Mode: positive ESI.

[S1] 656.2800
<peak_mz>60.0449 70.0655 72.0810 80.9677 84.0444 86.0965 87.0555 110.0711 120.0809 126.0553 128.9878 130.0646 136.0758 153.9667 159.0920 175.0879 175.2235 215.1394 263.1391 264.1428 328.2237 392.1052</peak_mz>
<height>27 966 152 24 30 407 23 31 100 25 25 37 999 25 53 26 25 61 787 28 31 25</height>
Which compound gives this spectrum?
Low-mass fragments fit 159.0920 C10H11N2+, 136.0758 C8H10NO+, 120.0809 C8H10N+, 86.0965 C5H12N+, 72.0810 C4H10N+, 70.0655 C4H8N+. RT = 3.8 min

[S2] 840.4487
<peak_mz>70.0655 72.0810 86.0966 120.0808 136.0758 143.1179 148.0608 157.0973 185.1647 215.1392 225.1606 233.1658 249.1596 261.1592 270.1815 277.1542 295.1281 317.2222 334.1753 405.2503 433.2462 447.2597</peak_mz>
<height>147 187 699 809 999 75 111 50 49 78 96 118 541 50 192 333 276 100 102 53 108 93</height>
<annotation>"C4H8N+" "C4H10N+" "C5H12N+" "C8H10N+" "C8H10NO+" "C7H15N2O+" "C5H10NO4+" "C7H13N2O2+" "C10H21N2O+" "C10H19N2O3+" "C12H21N2O2+" "C14H21N2O+" "C14H21N2O2+" "C15H21N2O2+" "C13H24N3O3+" "C15H21N2O3+" "" "C19H29N2O2+" "" "" "" ""</annotation>
What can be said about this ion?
C42H62N7O11+; most likely C42H61N7O11 as [M+H]+. No structure assigned. (p = 0.87). RT = 3.8 min

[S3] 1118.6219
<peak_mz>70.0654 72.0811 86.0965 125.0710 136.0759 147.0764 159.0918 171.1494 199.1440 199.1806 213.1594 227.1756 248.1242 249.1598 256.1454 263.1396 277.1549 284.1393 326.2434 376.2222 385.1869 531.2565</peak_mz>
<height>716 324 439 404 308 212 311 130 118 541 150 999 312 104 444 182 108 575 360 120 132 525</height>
<annotation>"C4H8N+" "C4H10N+" "C5H12N+" "C6H9N2O+" "C8H10NO+" "C5H11N2O3+" "C10H11N2+" "C9H19N2O+" "C10H19N2O2+" "C11H23N2O+" "C11H21N2O2+" "C12H23N2O2+" "C9H18N3O5+" "C14H21N2O2+" "C15H18N3O+" "C14H19N2O3+" "C15H21N2O3+" "C16H18N3O2+" "C17H32N3O3+" "" "" ""</annotation>
Best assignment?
Tentative composition C56H84N11O13+. Class: Polypeptides. (p = 0.77). RT = 3.8 min

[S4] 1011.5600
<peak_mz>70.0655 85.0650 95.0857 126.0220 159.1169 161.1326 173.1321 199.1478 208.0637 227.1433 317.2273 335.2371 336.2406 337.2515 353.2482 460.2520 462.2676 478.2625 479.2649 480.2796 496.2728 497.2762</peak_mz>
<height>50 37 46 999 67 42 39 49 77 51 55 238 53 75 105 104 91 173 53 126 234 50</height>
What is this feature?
Low-mass fragments fit 159.1169 C12H15+, 70.0655 C4H8N+. RT = 3.8 min

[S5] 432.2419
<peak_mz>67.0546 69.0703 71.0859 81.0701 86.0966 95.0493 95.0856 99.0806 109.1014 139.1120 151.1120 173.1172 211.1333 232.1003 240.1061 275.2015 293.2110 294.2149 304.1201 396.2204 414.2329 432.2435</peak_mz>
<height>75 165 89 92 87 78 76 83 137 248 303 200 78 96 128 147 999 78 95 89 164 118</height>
<annotation>"C5H7+" "C5H9+" "C5H11+" "C6H9+" "C5H12N+" "C6H7O+" "C7H11+" "C6H11O+" "C8H13+" "C9H15O+" "C10H15O+" "C9H17O3+" "C12H19O3+" "C10H18NO3S+" "C12H18NO2S+ (loss of C9H20O4)" "C18H27O2+ (loss of C3H11NO4S)" "C18H29O3+ (loss of C3H9NO3S)" "" "" "C21H34NO4S+ (loss of 2 H2O)" "" "precursor"</annotation>
Annotation?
Tentative composition C21H38NO6S+. This ion alone may not settle the call. (p = 0.76). RT = 3.8 min

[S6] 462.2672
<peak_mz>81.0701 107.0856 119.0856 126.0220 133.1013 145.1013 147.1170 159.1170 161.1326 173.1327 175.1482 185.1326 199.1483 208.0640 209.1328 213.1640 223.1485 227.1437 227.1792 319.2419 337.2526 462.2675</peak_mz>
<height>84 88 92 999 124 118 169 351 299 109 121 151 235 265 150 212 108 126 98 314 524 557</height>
<annotation>"C6H9+" "C8H11+" "C9H11+" "C2H8NO3S+" "C10H13+" "C11H13+" "C11H15+" "C12H15+" "C12H17+" "C13H17+" "C13H19+" "C14H17+" "C15H19+" "C7H14NO4S+" "C16H17+" "C16H21+" "C17H19+" "C16H19O+" "C17H23+" "C24H31+ (loss of C2H9NO4S)" "C24H33O+ (loss of C2H7NO3S)" "precursor"</annotation>
Annotation?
Tentative composition C26H40NO4S+. (p = 0.64). RT = 3.9 min

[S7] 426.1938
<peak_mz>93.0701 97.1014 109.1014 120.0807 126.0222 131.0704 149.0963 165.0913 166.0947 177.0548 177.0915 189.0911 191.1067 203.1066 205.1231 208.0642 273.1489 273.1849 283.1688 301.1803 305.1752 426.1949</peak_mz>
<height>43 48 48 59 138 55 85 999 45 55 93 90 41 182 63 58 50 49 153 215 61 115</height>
<annotation>"C7H9+" "C7H13+" "C8H13+" "C8H10N+" "C2H8NO3S+" "C6H11O3+" "C10H13O+" "C10H13O2+" "" "C10H9O3+" "C11H13O2+" "C12H13O2+" "C12H15O2+" "C13H15O2+" "C13H17O2+" "C7H14NO4S+" "C17H21O3+ (loss of C4H11NO3S)" "C18H25O2+ (loss of C3H7NO4S)" "C19H23O2+ (loss of C2H9NO4S)" "C19H25O3+ (loss of C2H7NO3S)" "C18H25O4+ (loss of C3H7NO2S)" "precursor"</annotation>
What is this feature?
C21H32NO6S+; most likely C21H31NO6S as [M+H]+. No structure assigned. (p = 0.81). RT = 3.9 min

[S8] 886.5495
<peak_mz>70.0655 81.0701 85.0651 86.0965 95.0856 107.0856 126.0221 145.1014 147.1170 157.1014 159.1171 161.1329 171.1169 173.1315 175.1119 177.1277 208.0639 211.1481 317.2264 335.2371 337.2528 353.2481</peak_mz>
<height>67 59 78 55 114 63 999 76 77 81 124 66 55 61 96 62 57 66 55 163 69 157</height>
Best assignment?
Low-mass fragments fit 171.1169 C13H15+, 161.1329 C12H17+, 159.1171 C12H15+, 157.1014 C12H13+, 147.1170 C11H15+, 145.1014 C11H13+, 107.0856 C8H11+, 95.0856 C7H11+, 86.0965 C5H12N+, 85.0651 C5H9O+, 81.0701 C6H9+, 70.0655 C4H8N+. RT = 3.9 min

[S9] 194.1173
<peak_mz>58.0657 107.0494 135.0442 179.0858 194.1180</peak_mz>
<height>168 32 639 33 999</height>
<annotation>"C3H8N+ (loss of C8H8O2)" "C7H7O+ (loss of C4H9NO)" "C8H7O2+ (loss of C3H9N)" "" "precursor"</annotation>
Best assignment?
[M]+ of C11H16NO2; best candidate, uncertain: (4-carboxyphenyl)methyl-trimethylazanium, C[N+](C)(C)Cc1ccc(C(=O)O)cc1. (p = 0.58). RT = 3.9 min.
Possible structures for C11H16NO2 [M]+ (probability): (4-carboxyphenyl)methyl-trimethylazanium, C[N+](C)(C)Cc1ccc(C(=O)O)cc1: 0.58; (3-carboxyphenyl)methyl-trimethylazanium, C[N+](C)(C)Cc1cccc(C(=O)O)c1: 0.06; other: 0.36

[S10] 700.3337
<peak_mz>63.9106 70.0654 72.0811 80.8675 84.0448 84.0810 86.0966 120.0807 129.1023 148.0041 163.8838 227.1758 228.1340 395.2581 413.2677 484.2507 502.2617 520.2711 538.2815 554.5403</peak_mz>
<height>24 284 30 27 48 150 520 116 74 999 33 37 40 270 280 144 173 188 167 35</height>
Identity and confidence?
Precursor loses C6H10O5 to 538.2815, C6H12O6 to 520.2711. Low-mass fragments fit 129.1023 C6H13N2O+, 120.0807 C8H10N+, 86.0966 C5H12N+, 84.0810 C5H10N+, 70.0654 C4H8N+. RT = 3.9 min

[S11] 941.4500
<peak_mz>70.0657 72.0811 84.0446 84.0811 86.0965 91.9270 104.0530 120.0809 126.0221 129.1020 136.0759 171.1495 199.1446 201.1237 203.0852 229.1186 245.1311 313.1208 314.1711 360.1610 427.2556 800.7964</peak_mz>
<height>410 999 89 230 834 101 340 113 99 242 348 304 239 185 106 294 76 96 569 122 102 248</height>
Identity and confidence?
Low-mass fragments fit 171.1495 C9H19N2O+, 136.0759 C8H10NO+, 129.1020 C6H13N2O+, 120.0809 C8H10N+, 86.0965 C5H12N+, 84.0811 C5H10N+, 84.0446 C4H6NO+, 72.0811 C4H10N+, 70.0657 C4H8N+. RT = 3.9 min

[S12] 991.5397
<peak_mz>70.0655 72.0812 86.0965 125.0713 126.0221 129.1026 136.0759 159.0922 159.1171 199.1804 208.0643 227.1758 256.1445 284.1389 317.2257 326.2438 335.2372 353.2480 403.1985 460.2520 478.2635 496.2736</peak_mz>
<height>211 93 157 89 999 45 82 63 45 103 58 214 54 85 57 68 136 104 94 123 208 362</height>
<annotation>"C4H8N+" "C4H10N+" "C5H12N+" "C6H9N2O+" "C2H8NO3S+" "C6H13N2O+" "C8H10NO+" "C10H11N2+" "C12H15+" "C11H23N2O+" "C7H14NO4S+" "C12H23N2O2+" "" "" "" "" "" "" "" "C26H38NO4S+" "" "C26H42NO6S+"</annotation>
What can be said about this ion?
Tentative composition C52H83N2O12S2+. (p = 0.71). RT = 3.9 min

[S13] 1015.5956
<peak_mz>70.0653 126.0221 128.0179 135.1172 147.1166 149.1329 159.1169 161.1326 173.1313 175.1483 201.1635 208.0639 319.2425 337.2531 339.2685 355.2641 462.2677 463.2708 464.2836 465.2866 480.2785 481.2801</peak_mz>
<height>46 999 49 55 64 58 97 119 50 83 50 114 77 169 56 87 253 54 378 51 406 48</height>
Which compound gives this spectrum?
Low-mass fragments fit 161.1326 C12H17+, 159.1169 C12H15+, 149.1329 C11H17+, 147.1166 C11H15+, 135.1172 C10H15+. RT = 3.9 min

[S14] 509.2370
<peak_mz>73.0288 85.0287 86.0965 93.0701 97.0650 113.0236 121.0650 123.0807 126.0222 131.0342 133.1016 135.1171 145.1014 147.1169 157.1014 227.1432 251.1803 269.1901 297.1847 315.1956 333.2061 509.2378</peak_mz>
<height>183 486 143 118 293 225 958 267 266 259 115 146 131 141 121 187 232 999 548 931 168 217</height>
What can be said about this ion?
Precursor loses C6H8O6 to 333.2061. Low-mass fragments fit 157.1014 C12H13+, 147.1169 C11H15+, 145.1014 C11H13+, 135.1171 C10H15+, 133.1016 C10H13+, 131.0342 C5H7O4+, 123.0807 C8H11O+, 121.0650 C8H9O+, 113.0236 C5H5O3+, 97.0650 C6H9O+, 93.0701 C7H9+, 86.0965 C5H12N+, 85.0287 C4H5O2+, 73.0288 C3H5O2+. RT = 3.9 min

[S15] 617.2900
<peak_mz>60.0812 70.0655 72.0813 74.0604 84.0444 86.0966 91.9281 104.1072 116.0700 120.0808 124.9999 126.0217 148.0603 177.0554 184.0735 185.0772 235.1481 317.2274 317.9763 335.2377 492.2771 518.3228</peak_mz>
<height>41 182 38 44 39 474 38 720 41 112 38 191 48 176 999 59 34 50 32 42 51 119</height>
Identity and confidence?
Low-mass fragments fit 120.0808 C8H10N+, 104.1072 C5H14NO+, 86.0966 C5H12N+, 70.0655 C4H8N+. RT = 3.9 min

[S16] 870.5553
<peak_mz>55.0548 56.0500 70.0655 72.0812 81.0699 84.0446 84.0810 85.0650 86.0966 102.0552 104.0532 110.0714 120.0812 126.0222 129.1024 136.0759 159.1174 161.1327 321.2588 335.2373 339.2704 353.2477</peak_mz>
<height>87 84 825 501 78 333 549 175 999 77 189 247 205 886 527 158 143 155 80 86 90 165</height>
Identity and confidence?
Low-mass fragments fit 161.1327 C12H17+, 159.1174 C12H15+, 136.0759 C8H10NO+, 129.1024 C6H13N2O+, 120.0812 C8H10N+, 110.0714 C5H8N3+, 102.0552 C4H8NO2+, 86.0966 C5H12N+, 85.0650 C5H9O+, 84.0810 C5H10N+, 84.0446 C4H6NO+, 81.0699 C6H9+, 72.0812 C4H10N+, 70.0655 C4H8N+, 56.0500 C3H6N+, 55.0548 C4H7+. RT = 3.9 min

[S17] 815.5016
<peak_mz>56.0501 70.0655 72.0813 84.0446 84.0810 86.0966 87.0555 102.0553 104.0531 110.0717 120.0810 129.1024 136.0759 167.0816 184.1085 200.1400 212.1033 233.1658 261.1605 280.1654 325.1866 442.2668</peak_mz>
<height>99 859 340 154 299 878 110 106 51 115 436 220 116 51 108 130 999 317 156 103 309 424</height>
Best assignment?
Low-mass fragments fit 167.0816 C8H11N2O2+, 136.0759 C8H10NO+, 129.1024 C6H13N2O+, 120.0810 C8H10N+, 110.0717 C5H8N3+, 102.0553 C4H8NO2+, 87.0555 C3H7N2O+, 86.0966 C5H12N+, 84.0810 C5H10N+, 84.0446 C4H6NO+, 72.0813 C4H10N+, 70.0655 C4H8N+, 56.0501 C3H6N+. RT = 4.0 min

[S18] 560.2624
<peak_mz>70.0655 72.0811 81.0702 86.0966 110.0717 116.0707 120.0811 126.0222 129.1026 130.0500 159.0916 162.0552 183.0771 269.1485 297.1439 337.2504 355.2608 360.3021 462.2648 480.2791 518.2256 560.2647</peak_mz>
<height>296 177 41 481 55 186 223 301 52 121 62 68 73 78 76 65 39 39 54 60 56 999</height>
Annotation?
Low-mass fragments fit 159.0916 C10H11N2+, 130.0500 C5H8NO3+, 129.1026 C6H13N2O+, 120.0811 C8H10N+, 116.0707 C5H10NO2+, 110.0717 C5H8N3+, 86.0966 C5H12N+, 81.0702 C6H9+, 72.0811 C4H10N+, 70.0655 C4H8N+. RT = 4.0 min

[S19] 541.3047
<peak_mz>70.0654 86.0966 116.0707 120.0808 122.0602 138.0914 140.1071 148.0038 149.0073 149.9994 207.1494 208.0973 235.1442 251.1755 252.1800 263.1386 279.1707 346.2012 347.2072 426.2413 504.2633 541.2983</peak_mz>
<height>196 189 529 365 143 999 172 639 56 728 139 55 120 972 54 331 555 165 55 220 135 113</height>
<annotation>"C4H8N+" "C5H12N+" "C5H10NO2+" "C8H10N+" "C7H8NO+" "C8H12NO+" "C8H14NO+" "" "" "" "C12H19N2O+" "C11H14NO3+" "C13H19N2O2+" "C14H23N2O2+" "" "C14H19N2O3+" "C15H23N2O3+" "C20H28NO4+ (loss of C9H13N3O2)" "" "" "" "precursor"</annotation>
Best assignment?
Tentative composition C29H41N4O6+. This scan alone may not settle the call. (p = 0.67). RT = 4.0 min

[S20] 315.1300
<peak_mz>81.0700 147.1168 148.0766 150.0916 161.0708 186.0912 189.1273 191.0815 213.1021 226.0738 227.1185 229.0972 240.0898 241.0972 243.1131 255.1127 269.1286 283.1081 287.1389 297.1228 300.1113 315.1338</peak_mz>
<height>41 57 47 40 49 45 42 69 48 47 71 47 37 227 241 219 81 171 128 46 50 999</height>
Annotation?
Low-mass fragments fit 150.0916 C9H12NO+, 147.1168 C11H15+, 81.0700 C6H9+. RT = 4.0 min

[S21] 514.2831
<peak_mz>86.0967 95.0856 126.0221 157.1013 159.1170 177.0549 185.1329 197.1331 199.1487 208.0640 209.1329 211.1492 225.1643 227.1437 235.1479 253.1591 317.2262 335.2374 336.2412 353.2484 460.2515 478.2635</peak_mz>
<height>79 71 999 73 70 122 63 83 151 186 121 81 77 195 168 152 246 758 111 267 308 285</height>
<annotation>"C5H12N+" "C7H11+" "C2H8NO3S+" "C12H13+" "C12H15+" "C10H9O3+" "C14H17+" "C15H17+" "C15H19+" "C7H14NO4S+" "C16H17+" "C16H19+" "C17H21+" "C16H19O+" "C18H19+" "C18H21O+" "C24H29+ (loss of C2H15NO7S)" "C24H31O+ (loss of C2H13NO6S)" "" "C24H33O2+ (loss of C2H11NO5S)" "C26H38NO4S+ (loss of 3 H2O)" "C26H40NO5S+ (loss of 2 H2O)"</annotation>
Identity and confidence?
[M+H]+ of C26H43NO7S; best candidate, uncertain: 7-oxo-taurodeoxycholate, CC(CCC(=O)NCCS(=O)(=O)O)C1CCC2C3C(=O)CC4CC(O)CCC4(C)C3CC(O)C12C. Class: Steroids and steroid derivatives. (p = 0.54). RT = 4.0 min.
Possible structures for C26H43NO7S [M+H]+ (probability): 7-oxo-taurodeoxycholate, CC(CCC(=O)NCCS(=O)(=O)O)C1CCC2C3C(=O)CC4CC(O)CCC4(C)C3CC(O)C12C: 0.54; other: 0.46

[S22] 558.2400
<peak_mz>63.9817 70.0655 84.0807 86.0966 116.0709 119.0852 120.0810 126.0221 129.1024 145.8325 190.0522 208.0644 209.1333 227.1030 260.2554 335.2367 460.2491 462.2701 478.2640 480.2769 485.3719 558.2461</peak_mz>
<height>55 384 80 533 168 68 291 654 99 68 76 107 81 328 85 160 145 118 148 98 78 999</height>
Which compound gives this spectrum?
Low-mass fragments fit 129.1024 C6H13N2O+, 120.0810 C8H10N+, 119.0852 C9H11+, 116.0709 C5H10NO2+, 86.0966 C5H12N+, 84.0807 C5H10N+, 70.0655 C4H8N+. RT = 4.0 min

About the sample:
Organism: Mus musculus
MS platform: Q Exactive
Sample: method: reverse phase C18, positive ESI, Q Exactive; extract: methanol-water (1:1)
Study: ABX 3D Mouse Plates 1-16
